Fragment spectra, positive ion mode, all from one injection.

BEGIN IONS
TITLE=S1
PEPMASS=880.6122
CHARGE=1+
71.086 9 C5H11+
73.063 7
89.058 35 C4H9O2+
97.102 4 C7H13+
99.120 4
117.091 7 C6H13O2+
131.071 7 C6H11O3+
133.087 21 C6H13O3+
139.149 3
151.098 5
160.033 4
161.117 5 C8H17O3+
175.096 2 C8H15O4+
177.117 11
185.192 4
214.243 2
219.116 3 C17H15+
220.123 3
221.133 3 C17H17+
229.215 6 C14H29O2+
230.215 2
245.134 3 C19H17+
265.167 7
273.240 2 C16H33O3+
309.195 5
319.271 2
327.192 3 C21H27O3+
354.215 3 C15H32NO8+
381.304 4
390.203 2 C25H28NO3+
397.261 2
798.527 2
863.585 14 C42H87O17+ (NH3 lost)
864.598 6
865.603 2
880.622 100 C42H90NO17+ precursor
END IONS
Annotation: Ion formula probably C42H90NO17+. Elutes at 137 s.

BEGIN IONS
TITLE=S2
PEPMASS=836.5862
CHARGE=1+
71.087 1 C5H11+
85.101 1 C6H13+
87.046 1
89.060 3 C4H9O2+
117.090 1 C6H13O2+
133.086 3 C6H13O3+
141.161 1
177.111 1 C8H17O4+
185.184 1
211.946 1
221.137 2 C10H21O5+
273.237 1
530.329 1
819.560 1 C40H83O16+ (NH3 lost)
819.600 1
820.566 1
820.593 1
836.596 100 C40H86NO16+ precursor
END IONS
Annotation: Likely formula C40H82O16 ([M+NH4]+, ion C40H86NO16+). Elutes at 137 s.
Structure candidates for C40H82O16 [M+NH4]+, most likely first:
CCCCCCCCCCOCCOCCOCCOCCOCCOCCOCCOCCOCCOCCOCCOCCOCCOCCOCCO (28%)
other (72%)

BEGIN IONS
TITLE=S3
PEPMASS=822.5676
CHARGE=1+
57.070 3 C4H9+
69.067 3
71.083 11
85.097 6
87.042 14
89.059 38 C4H9O2+
117.090 5 C6H13O2+
127.152 3
131.068 5 C6H11O3+
133.085 44 C6H13O3+
161.114 5
171.173 7 C11H23O+
177.109 14
215.197 7
221.135 6
259.227 6 C15H31O3+
265.168 5
267.080 3 C20H11O+
267.162 3
283.178 4
303.262 6
307.168 3 C21H23O2+
309.188 7 C14H29O7+
336.117 3
347.273 3 C26H35+
442.271 3 C30H36NO2+
499.384 3
531.260 2
542.404 3
632.455 3
679.425 2
759.302 3
805.542 26 C39H81O16+ (NH3 lost)
806.554 6
807.563 2
822.575 100 C39H84NO16+ precursor
END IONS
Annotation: Likely formula C39H80O16 ([M+NH4]+, ion C39H84NO16+). Elutes at 131 s.
Structure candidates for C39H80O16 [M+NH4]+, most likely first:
CCCCCCCCCOCCOCCOCCOCCOCCOCCOCCOCCOCCOCCOCCOCCOCCOCCOCCO (34%)
CCCCCCC(C)COCCOCCOCCOCCOCCOCCOCCOCCOCCOCCOCCOCCOCCOCCOCCO (in silico) (3%)
other (63%)

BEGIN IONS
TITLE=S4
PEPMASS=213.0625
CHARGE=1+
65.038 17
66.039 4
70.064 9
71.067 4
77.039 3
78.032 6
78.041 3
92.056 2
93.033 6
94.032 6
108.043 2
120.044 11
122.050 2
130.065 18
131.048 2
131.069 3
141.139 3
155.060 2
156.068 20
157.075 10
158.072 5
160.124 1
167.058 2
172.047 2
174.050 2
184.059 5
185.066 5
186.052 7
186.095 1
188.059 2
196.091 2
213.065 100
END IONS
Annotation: Precursor loses HCN to 186.052, CH2O2 to 167.058. Fragments with one fitting formula: 130.065 C9H8N+, 77.039 C6H5+, 70.064 C4H8N+. Often a marker: 130.065 (indole methylene), 70.064 (proline immonium); isomers are possible. Elutes at 124 s.

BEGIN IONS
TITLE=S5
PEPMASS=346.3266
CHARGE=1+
72.081 3 C4H10N+
83.085 12 C6H11+
88.073 7
102.091 5 C5H12NO+
111.078 5
150.108 4
183.099 4
219.149 2
284.292 56 C18H38NO+ (C2H6O2 lost)
284.785 4
285.299 13
287.160 6
328.320 7 C20H42NO2+ (H2O lost)
346.330 100 C20H44NO3+ precursor
END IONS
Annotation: [M+H]+ of C20H43NO3; a weak lead is 2-[2-(2-hydroxyethoxy)ethyl-tetradecylamino]ethanol, CCCCCCCCCCCCCCN(CCO)CCOCCO or something close to it. Class: Organonitrogen compounds. Elutes at 135 s.
Structure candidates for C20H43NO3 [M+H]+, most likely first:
2-[2-(2-hydroxyethoxy)ethyl-tetradecylamino]ethanol, CCCCCCCCCCCCCCN(CCO)CCOCCO (60%)
other (40%)

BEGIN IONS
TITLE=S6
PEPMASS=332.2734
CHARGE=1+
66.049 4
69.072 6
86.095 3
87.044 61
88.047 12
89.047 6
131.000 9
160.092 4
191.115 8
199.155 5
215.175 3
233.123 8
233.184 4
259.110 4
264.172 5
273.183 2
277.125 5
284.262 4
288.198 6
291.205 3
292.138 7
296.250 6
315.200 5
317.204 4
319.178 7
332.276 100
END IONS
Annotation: Fragments with one fitting formula: 87.044 C4H7O2+, 86.095 C5H12N+. Elutes at 129 s.

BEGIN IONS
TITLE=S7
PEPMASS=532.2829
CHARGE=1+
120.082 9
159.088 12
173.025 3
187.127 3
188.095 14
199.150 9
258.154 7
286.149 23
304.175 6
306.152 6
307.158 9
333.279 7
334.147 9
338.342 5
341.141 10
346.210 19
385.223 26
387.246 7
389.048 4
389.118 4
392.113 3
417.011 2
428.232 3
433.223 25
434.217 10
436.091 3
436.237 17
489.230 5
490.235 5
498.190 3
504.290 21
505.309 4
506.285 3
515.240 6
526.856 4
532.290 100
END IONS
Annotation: Precursor loses CO to 504.290, C3H6 to 490.235. Elutes at 131 s.

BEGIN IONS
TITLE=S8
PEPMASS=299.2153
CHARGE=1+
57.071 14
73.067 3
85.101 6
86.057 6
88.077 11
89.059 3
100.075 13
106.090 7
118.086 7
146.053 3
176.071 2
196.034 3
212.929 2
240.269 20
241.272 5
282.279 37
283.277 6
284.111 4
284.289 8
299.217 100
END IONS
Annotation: Fragments with one fitting formula: 89.059 C4H9O2+, 85.101 C6H13+, 57.071 C4H9+. Elutes at 137 s.

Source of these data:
Organism: Antarctic bacteria
Mass spectrometer: Agilent QTOF
Dataset: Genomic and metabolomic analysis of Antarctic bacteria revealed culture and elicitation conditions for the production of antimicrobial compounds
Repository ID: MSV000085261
